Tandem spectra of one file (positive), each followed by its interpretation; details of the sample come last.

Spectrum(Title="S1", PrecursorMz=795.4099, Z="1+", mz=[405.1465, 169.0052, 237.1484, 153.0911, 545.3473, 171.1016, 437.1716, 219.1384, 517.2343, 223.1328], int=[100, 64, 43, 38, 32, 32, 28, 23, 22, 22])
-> Unassigned. It comes off at 9.0 min.

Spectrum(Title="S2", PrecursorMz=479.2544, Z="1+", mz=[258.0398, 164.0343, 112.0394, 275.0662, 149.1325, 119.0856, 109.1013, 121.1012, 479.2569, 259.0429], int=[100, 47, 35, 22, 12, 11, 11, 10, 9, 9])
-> Ion formula probably C28H35N2O5+. It comes off at 7.5 min.
Peaks:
  109.1013 C8H13+
  112.0394 C5H6NO2+
  119.0856 C9H11+
  121.1012 C9H13+
  149.1325 C11H17+
  164.0343 C8H6NO3+
  258.0398 C13H8NO5+
  275.0662 C13H11N2O5+
  479.2569 C28H35N2O5+ precursor
Chance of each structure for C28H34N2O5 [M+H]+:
  CC(C)=CCCC(C)=CCCC(C)=CCN1C(=O)c2c(O)ccc(O)c2Nc2c(O)cc(O)cc21 (in silico) (0.10)
  something else (0.90)

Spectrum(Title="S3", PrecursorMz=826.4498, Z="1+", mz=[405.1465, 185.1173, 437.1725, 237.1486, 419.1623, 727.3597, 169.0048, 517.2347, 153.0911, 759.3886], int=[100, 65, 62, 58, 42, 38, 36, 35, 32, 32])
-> Unassigned. It comes off at 9.1 min.

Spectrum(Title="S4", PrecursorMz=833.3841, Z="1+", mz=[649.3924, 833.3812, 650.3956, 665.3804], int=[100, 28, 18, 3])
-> Ion formula probably C43H58N2NaO13+. It comes off at 8.7 min.

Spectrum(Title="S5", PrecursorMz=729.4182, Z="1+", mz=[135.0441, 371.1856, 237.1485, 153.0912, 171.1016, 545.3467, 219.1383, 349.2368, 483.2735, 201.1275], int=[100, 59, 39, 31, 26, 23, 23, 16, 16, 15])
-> Ranked ion formulas (unconfirmed): C34H66O14P+ (100% of fragment height); C41H61O11+ (100% of fragment height). It comes off at 9.0 min.

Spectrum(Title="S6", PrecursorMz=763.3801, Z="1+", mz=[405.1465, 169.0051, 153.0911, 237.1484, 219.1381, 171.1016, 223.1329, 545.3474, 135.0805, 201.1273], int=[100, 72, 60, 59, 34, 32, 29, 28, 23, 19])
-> Ion formula probably C42H55N2O11+. It comes off at 9.0 min.
Peaks:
  135.0805 C9H11O+
  153.0911 C9H13O2+
  171.1016 C9H15O3+
  201.1273 C14H17O+
  219.1381 C14H19O2+
  223.1329 C13H19O3+
  237.1484 C14H21O3+
  545.3474 C32H49O7+

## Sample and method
Sample origin: Streptomyces sp.
Instrument: Q Exactive
Preparation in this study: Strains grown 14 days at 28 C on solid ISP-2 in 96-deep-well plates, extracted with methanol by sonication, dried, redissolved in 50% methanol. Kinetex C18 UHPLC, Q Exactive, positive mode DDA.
Study design: Culture extracts of about 100 Streptomyces strains grown on ISP-2 agar medium were profiled by untargeted LC-MS/MS to expand public MS/MS data on actinomycete natural products. The design is a survey of many strains, with no treatment comparison.
Sample: time: 14 days; medium: ISP-2 agar; extract: methanol; method: C18 reversed phase, positive mode DDA, Q Exactive; material: culture extract
Dataset: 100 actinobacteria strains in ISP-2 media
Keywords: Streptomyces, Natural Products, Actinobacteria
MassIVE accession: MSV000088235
